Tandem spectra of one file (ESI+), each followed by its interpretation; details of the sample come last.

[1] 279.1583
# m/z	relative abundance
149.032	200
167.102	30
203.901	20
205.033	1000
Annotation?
Ion formula C16H23O4+; adduct and structure open. A better scan would help confirm this. Much of the strong signal is not assigned to this ion. It comes off at 25.4 min.

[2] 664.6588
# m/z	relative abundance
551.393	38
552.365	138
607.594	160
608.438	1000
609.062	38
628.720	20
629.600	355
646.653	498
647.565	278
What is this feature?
Best ion formula, uncertain: C43H86NO3+. Much of the strong signal is not assigned to this ion. It comes off at 25.4 min.

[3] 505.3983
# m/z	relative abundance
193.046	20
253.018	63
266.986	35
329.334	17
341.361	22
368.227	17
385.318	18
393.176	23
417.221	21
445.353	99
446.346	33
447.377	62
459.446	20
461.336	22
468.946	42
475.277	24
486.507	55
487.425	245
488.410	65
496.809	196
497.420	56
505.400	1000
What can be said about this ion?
Best ion formula, uncertain: C30H53N2O4+. A better scan would help confirm this. It comes off at 25.5 min.

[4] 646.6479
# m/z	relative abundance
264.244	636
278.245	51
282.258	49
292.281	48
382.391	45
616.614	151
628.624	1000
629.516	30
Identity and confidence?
Ion formula C43H84NO2+; adduct and structure open. A better scan would help confirm this. Much of the strong signal is not assigned to this ion. It comes off at 25.6 min.

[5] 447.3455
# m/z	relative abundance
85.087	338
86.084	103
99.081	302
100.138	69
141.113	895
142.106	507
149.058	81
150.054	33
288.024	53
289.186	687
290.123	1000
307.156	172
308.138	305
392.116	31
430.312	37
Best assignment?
Best ion formula, uncertain: C28H47O4+. A better scan would help confirm this. Much of the strong signal is not assigned to this ion. It comes off at 25.6 min.

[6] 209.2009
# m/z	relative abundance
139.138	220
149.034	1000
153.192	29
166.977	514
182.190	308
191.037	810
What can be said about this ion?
Ion formula C13H25N2+; adduct and structure open. A better scan would help confirm this. Much of the strong signal is not assigned to this ion. It comes off at 25.7 min.

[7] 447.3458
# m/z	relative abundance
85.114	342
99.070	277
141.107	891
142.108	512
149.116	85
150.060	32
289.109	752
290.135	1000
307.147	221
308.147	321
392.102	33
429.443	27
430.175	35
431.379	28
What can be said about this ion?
Best ion formula, uncertain: C28H47O4+. A better scan would help confirm this. Much of the strong signal is not assigned to this ion. It comes off at 26.1 min.

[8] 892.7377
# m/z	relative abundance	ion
91.054	180	C7H7+
93.070	189	C7H9+
95.085	319	C7H11+
105.070	158	C8H9+
107.085	147	C8H11+
109.101	173	C8H13+
119.085	189	C9H11+
121.101	254	C9H13+
131.085	177	C10H11+
133.101	195	C10H13+
135.117	194	C10H15+
161.132	156	C12H17+
277.216	166	C18H29O2+
311.258	173	C19H35O3+
317.209	1000
318.212	545
337.274	157	C21H37O3+
573.487	232	C37H65O4+
574.490	267
598.490	188
610.452	176
876.715	234
Best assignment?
Ion formula C57H98NO6+; adduct and structure open. Estimated probability 0.91. It comes off at 26.1 min.

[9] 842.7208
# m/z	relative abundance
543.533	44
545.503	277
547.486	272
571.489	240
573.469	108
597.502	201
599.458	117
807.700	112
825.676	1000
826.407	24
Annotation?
Best ion formula, uncertain: C53H96NO6+. It comes off at 26.1 min.

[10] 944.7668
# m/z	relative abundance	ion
269.215	38
287.213	31
337.285	118
339.286	27
597.540	70	C44H69+
599.543	396	C43H69N+•
601.513	26
621.552	41
623.538	1000	C42H71O3+
624.173	24
625.512	231
645.505	33
647.537	172
649.544	41
671.530	25
909.822	58
927.730	687
Annotation?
Best ion formula, uncertain: C61H102NO6+. Class: Glycerolipids. Estimated probability 0.79. It comes off at 26.4 min.

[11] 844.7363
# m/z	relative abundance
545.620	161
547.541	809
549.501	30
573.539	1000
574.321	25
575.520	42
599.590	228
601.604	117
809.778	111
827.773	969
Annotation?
Ion formula C53H98NO6+; adduct and structure open. A better scan would help confirm this. Much of the strong signal is not assigned to this ion. It comes off at 26.6 min.

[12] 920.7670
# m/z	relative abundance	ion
269.280	20
287.274	34
337.310	49	C22H41O2+
573.519	61
597.603	34
599.561	1000	C37H75O5+
600.304	22
601.494	140
621.560	59	C43H73O2+
623.534	358
625.536	64
647.529	46
649.553	36
885.774	75
903.764	939	C59H101NO5+•
904.463	22
Identity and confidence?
Best ion formula, uncertain: C59H102NO6+. Class: Glycerolipids. Estimated probability 0.81. It comes off at 26.6 min.

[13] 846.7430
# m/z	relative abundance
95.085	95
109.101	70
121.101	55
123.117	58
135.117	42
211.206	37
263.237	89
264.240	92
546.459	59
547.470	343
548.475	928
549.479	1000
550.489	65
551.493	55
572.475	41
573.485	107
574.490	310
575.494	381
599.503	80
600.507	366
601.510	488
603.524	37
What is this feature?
Ion formula C53H98NO6+; adduct and structure open. What was isolated is the M+2 isotope of that ion. It comes off at 26.6 min.

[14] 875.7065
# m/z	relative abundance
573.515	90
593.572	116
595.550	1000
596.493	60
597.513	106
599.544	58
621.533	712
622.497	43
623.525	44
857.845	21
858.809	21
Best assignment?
Ion formula C55H96NaO6+; adduct and structure open. A better scan would help confirm this. It comes off at 26.7 min.

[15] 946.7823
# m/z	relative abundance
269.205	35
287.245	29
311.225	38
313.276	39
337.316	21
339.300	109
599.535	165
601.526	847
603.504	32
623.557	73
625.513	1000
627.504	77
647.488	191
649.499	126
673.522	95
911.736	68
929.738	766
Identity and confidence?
Ion formula C61H104NO6+; adduct and structure open. It comes off at 26.8 min.

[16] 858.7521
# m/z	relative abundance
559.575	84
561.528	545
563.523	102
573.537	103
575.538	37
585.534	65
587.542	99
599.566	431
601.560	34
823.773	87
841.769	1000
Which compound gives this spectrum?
Ion formula C54H100NO6+; adduct and structure open. A better scan would help confirm this. It comes off at 26.9 min.

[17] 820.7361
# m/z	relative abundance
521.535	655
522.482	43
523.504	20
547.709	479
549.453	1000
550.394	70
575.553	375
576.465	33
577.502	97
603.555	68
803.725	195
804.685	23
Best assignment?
Best ion formula, uncertain: C51H98NO6+. It comes off at 27.0 min.

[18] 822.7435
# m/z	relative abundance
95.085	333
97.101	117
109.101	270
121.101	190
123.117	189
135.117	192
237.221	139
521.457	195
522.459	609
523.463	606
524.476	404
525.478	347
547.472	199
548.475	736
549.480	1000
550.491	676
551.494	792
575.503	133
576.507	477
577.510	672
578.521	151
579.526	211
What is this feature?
Ion formula C51H98NO6+; adduct and structure open. What was isolated is the M+2 isotope of that ion. It comes off at 27.0 min.

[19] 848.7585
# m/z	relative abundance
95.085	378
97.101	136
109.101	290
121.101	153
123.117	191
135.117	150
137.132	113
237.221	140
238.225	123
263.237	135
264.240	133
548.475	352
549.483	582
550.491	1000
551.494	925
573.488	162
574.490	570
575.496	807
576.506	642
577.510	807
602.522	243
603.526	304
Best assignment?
Ion formula C53H100NO6+; adduct and structure open. What was isolated is the M+2 isotope of that ion. It comes off at 27.1 min.

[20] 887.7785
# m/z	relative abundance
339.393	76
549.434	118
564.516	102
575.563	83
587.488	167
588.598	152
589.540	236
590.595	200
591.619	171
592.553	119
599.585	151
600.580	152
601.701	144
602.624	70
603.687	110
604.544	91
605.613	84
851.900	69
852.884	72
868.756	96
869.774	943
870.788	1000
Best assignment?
Best ion formula, uncertain: C55H103N2O6+. This ion alone may not settle the call. It comes off at 27.1 min.

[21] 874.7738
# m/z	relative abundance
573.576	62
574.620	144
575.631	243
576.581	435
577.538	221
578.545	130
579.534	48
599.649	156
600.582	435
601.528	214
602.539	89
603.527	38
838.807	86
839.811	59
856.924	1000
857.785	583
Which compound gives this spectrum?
Best ion formula, uncertain: C55H102NO6+. What was isolated is the M+2 isotope of that ion. It comes off at 27.2 min.

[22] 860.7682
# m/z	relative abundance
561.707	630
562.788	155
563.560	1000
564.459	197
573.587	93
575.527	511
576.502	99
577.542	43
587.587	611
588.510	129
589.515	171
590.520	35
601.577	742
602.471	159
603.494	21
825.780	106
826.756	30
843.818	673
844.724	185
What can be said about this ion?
Ion formula C54H102NO6+; adduct and structure open. A better scan would help confirm this. It comes off at 27.3 min.

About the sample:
Sample origin: Homo sapiens
Preparation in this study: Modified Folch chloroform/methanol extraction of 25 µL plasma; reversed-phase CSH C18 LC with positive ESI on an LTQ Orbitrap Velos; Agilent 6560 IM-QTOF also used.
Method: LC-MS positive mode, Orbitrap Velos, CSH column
Extract: modified Folch chloroform/methanol
Material: plasma
Dataset: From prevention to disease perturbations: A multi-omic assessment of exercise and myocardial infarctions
